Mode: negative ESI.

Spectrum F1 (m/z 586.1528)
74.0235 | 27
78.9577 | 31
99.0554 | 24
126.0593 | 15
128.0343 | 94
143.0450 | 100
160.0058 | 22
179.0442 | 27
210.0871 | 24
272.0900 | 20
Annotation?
Low-mass fragments fit 143.0450 C5H7N2O3-, 128.0343 C5H6NO3-, 99.0554 C4H7N2O-, 74.0235 C2H4NO2-. No confident formula. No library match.

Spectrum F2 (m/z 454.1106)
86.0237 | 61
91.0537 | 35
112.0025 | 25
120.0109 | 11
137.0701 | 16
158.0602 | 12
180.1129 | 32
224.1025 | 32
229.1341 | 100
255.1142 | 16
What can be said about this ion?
Best ion formula, uncertain: C19H24N3O6S2-. (p = 0.59).
Fragment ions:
- 255.1142 C12H19N2O2S-
- 224.1025 C10H14N3O3-
- 180.1129 C9H14N3O-
- 158.0602 C10H8NO-
- 137.0701 C7H9N2O-
- 120.0109 C3H6NO2S-
- 112.0025 C4H2NO3-
- 91.0537 C7H7-
- 86.0237 C3H4NO2-

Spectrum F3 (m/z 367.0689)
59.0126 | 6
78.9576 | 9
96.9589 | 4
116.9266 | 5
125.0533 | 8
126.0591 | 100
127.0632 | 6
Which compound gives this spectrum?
Tentative formulas, best first: C15H16N2O7P- (score 0.32, explains 42%). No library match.

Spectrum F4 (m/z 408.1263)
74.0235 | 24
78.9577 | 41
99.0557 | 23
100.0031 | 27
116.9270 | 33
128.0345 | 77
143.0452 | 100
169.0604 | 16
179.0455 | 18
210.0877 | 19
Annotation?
Low-mass fragments fit 169.0604 C7H9N2O3-, 143.0452 C5H7N2O3-, 128.0345 C5H6NO3-, 100.0031 C3H2NO3-, 99.0557 C4H7N2O-, 74.0235 C2H4NO2-. No confident formula. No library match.

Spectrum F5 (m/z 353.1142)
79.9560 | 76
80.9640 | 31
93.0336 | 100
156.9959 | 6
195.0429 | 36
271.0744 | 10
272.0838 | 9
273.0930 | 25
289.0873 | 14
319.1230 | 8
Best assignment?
Ion C14H22N2NaO5S-, likely [M+Na-2H]- of C14H24N2O5S; structure open. Another ion of the same compound would help confirm this. (p = 0.72).
Fragment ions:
- 195.0429 C5H11N2O4S-
- 156.9959 C6H5O3S-
- 93.0336 C6H5O-
- 80.9640 HO3S-

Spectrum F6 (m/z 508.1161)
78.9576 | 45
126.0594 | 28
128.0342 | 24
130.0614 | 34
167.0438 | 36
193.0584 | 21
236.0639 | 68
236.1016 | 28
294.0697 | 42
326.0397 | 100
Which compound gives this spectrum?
Low-mass fragments fit 128.0342 C5H6NO3-. No confident formula. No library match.

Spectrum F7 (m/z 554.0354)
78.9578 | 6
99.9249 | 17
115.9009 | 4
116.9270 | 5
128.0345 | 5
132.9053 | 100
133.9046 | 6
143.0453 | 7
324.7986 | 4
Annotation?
Likely inorganic or metal-containing ion. (p = 0.80).

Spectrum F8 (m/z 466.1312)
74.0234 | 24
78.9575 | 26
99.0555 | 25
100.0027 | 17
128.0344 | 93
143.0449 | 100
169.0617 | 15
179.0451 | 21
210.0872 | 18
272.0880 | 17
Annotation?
Low-mass fragments fit 143.0449 C5H7N2O3-, 128.0344 C5H6NO3-, 100.0027 C3H2NO3-, 99.0555 C4H7N2O-. Tentative formulas, best first: C20H25ClN5O4S- (score 0.09, explains 82%). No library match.

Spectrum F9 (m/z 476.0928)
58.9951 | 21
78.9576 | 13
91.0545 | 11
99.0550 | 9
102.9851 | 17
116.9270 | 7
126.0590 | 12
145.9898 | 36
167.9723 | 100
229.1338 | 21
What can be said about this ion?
Low-mass fragments fit 99.0550 C4H7N2O-, 91.0545 C7H7-. No confident formula. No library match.

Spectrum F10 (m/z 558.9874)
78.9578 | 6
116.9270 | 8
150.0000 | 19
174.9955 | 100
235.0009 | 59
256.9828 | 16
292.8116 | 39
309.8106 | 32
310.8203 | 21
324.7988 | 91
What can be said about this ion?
Likely inorganic or metal-containing ion. (p = 0.80).

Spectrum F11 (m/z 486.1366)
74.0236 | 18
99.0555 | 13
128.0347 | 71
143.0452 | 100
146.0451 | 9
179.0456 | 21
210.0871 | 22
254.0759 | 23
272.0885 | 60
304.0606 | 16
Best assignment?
Low-mass fragments fit 143.0452 C5H7N2O3-, 128.0347 C5H6NO3-, 99.0555 C4H7N2O-, 74.0236 C2H4NO2-. Tentative formulas, best first: C20H28N3O7S2- (score 0.23, explains 94%); C20H20N7O8- (score 0.09, explains 94%). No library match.

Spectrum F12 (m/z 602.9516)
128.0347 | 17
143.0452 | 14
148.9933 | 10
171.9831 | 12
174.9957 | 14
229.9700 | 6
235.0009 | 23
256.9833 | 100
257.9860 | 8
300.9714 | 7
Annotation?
Low-mass fragments fit 143.0452 C5H7N2O3-, 128.0347 C5H6NO3-. No confident formula. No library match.

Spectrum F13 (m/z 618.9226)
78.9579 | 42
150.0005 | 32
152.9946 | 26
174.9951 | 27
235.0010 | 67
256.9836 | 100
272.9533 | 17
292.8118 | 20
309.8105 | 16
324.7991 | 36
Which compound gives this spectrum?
Likely inorganic or metal-containing ion. This scan alone may not settle the call. (p = 0.76).

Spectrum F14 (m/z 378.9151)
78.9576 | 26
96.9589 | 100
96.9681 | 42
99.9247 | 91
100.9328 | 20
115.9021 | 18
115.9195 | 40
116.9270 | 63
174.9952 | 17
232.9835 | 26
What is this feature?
Likely inorganic or metal-containing ion. (p = 0.80).

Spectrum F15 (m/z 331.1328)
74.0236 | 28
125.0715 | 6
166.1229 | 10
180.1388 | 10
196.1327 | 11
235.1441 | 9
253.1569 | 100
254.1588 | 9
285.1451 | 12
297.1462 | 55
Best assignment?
Ion C14H23N2O5S-, likely [M-H]- of C14H24N2O5S; structure open.

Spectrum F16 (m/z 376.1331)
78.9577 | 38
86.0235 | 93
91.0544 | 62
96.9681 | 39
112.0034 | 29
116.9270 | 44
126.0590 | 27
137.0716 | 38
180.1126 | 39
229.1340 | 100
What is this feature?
Low-mass fragments fit 137.0716 C7H9N2O-, 112.0034 C4H2NO3-, 91.0544 C7H7-, 86.0235 C3H4NO2-. No confident formula. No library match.

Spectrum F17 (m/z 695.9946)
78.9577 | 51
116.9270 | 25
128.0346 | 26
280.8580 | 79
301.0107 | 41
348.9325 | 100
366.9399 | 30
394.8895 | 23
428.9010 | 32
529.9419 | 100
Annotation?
Likely inorganic or metal-containing ion. (p = 0.65).

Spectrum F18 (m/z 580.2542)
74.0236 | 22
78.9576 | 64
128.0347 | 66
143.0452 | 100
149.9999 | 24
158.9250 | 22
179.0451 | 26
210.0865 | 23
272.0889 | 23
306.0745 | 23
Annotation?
Low-mass fragments fit 143.0452 C5H7N2O3-, 128.0347 C5H6NO3-, 74.0236 C2H4NO2-. No confident formula. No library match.

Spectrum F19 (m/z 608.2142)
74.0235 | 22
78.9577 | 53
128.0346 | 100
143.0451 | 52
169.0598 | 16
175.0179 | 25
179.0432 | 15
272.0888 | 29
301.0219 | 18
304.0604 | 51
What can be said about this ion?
Low-mass fragments fit 169.0598 C7H9N2O3-, 143.0451 C5H7N2O3-, 128.0346 C5H6NO3-, 74.0235 C2H4NO2-. No confident formula. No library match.

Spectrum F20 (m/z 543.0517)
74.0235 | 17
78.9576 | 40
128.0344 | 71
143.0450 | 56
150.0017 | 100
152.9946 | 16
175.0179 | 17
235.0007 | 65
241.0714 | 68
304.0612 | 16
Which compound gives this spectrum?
Low-mass fragments fit 143.0450 C5H7N2O3-, 128.0344 C5H6NO3-, 74.0235 C2H4NO2-. No confident formula. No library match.

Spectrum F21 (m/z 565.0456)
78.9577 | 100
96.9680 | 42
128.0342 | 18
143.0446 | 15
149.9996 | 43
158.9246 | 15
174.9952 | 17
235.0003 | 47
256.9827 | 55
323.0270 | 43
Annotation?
Ion C15H23N2O17P2-, likely [M-H]- of C15H24N2O17P2; structure open. (p = 1.00).
Fragment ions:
- 256.9827 C9H6O7P-
- 235.0003 C7H8O7P-
- 143.0446 C5H7N2O3-
- 128.0342 C5H6NO3-
- 96.9680 H2O4P-
- 78.9577 O3P-
Ranked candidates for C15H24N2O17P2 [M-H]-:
- Uridine diphosphate glucose, O=c1nc(O)ccn1C1OC(COP(=O)(O)OP(=O)(O)OC2OC(CO)C(O)C(O)C2O)C(O)C1O, p=30%
- O=c1ccn(C2OC(COP(=O)(O)OP(=O)(O)OC3OC(C(O)CO)C(O)C3O)C(O)C2O)c(=O)[nH]1, p=15%
- O=c1ccn(C2OC(COP(=O)(O)OP(=O)(O)OCC3(O)OC(CO)C(O)C3O)C(O)C2O)c(=O)[nH]1, p=9%
- O=CC(O)C(O)C(O)C(CO)OP(=O)(OCC1OC(n2ccc(=O)[nH]c2=O)C(O)C1O)OP(=O)(O)O, p=8%
- O=c1ccn(C2OC(COP(=O)(O)OP(=O)(O)OCC3OC(O)C(O)C(O)C3O)C(O)C2O)c(=O)[nH]1, p=5%
- something else, p=33%

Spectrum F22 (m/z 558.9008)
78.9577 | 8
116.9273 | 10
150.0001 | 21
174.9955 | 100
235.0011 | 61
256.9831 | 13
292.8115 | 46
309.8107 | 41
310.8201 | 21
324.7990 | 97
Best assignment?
Likely inorganic or metal-containing ion. This scan alone may not settle the call. (p = 0.77).

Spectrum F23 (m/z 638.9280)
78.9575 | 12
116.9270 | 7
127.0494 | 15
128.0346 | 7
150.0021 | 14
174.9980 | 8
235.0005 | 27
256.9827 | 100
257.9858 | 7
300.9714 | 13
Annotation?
Low-mass fragments fit 128.0346 C5H6NO3-. No confident formula. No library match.

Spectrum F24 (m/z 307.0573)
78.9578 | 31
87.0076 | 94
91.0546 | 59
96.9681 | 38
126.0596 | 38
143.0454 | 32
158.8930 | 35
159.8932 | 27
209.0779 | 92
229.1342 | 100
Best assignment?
Low-mass fragments fit 143.0454 C5H7N2O3-, 91.0546 C7H7-, 87.0076 C3H3O3-. No confident formula. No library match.

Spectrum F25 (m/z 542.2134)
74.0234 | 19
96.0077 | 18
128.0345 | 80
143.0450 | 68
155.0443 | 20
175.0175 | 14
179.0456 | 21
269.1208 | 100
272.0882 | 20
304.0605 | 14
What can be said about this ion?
Low-mass fragments fit 155.0443 C6H7N2O3-, 143.0450 C5H7N2O3-, 128.0345 C5H6NO3-, 96.0077 C4H2NO2-. No confident formula. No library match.

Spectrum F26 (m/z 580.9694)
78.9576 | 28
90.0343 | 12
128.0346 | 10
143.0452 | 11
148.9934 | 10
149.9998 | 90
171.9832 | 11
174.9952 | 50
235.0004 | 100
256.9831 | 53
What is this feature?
Low-mass fragments fit 143.0452 C5H7N2O3-, 128.0346 C5H6NO3-, 90.0343 C6H4N-. No confident formula. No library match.

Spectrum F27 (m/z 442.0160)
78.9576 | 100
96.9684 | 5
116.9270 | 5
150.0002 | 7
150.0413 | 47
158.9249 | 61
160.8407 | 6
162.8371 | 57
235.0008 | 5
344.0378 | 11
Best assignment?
[M-H]- of C10H15N5O11P2, probably Guanosine diphosphate, Nc1nc(=O)c2ncn(C3OC(COP(=O)(O)OP(=O)(O)O)C(O)C3O)c2[nH]1. (p = 0.79).
Fragment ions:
- 344.0378 C10H11N5O7P- (*P(=O)(O)OCC1OC(n2cnc3c(=O)nc(N)[nH]c32)C(O)C1O)
- 150.0413 C5H4N5O- (*n1cnc2c(=O)nc(N)[nH]c21)
- 96.9684 H2O4P- dihydrogen phosphate
- 78.9576 O3P- metaphosphate
Ranked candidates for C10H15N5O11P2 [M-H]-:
- Guanosine diphosphate, Nc1nc(=O)c2ncn(C3OC(COP(=O)(O)OP(=O)(O)O)C(O)C3O)c2[nH]1, p=79%
- something else, p=21%

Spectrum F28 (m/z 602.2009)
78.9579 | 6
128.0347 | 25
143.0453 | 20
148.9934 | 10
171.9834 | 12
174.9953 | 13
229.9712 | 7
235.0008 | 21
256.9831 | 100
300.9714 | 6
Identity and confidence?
Ion C25H36N3O12S-, likely [M-H]- of C25H37N3O12S; structure open. This scan alone may not settle the call. (p = 0.77).
Fragment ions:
- 235.0008 C6H7N2O6S-
- 143.0453 C5H7N2O3-
- 128.0347 C5H6NO3-

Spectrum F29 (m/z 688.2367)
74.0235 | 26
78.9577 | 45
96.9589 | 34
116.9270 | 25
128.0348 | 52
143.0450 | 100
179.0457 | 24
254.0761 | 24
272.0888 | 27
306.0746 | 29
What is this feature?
Low-mass fragments fit 143.0450 C5H7N2O3-, 128.0348 C5H6NO3-, 74.0235 C2H4NO2-. No confident formula. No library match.

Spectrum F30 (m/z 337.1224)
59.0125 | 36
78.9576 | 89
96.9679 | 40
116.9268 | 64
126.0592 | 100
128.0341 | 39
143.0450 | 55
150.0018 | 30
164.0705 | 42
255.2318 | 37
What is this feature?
Low-mass fragments fit 143.0450 C5H7N2O3-, 128.0341 C5H6NO3-. No confident formula. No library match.

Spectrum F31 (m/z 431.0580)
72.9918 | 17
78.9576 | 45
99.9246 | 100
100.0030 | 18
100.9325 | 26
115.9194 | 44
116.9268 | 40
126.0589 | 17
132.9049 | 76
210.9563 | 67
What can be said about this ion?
Likely inorganic or metal-containing ion. (p = 0.80).

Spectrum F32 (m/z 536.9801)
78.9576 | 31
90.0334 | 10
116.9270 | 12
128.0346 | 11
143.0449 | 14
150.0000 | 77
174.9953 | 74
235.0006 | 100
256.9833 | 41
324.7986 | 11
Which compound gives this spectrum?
Low-mass fragments fit 143.0449 C5H7N2O3-, 128.0346 C5H6NO3-. No confident formula. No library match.

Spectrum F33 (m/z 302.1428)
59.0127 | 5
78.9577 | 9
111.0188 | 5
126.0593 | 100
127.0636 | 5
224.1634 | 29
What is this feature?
Ion C14H24NO4S-, likely [M-H]- of C14H25NO4S; structure open.

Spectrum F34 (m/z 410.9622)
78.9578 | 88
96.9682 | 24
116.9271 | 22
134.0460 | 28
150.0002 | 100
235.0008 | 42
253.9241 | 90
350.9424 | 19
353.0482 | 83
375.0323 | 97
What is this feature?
Low-mass fragments fit 134.0460 C5H4N5-. No confident formula. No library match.

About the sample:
Study organism: Rattus norvegicus
Instrument: Thermo Q Exactive HF-X Orbitrap
Method: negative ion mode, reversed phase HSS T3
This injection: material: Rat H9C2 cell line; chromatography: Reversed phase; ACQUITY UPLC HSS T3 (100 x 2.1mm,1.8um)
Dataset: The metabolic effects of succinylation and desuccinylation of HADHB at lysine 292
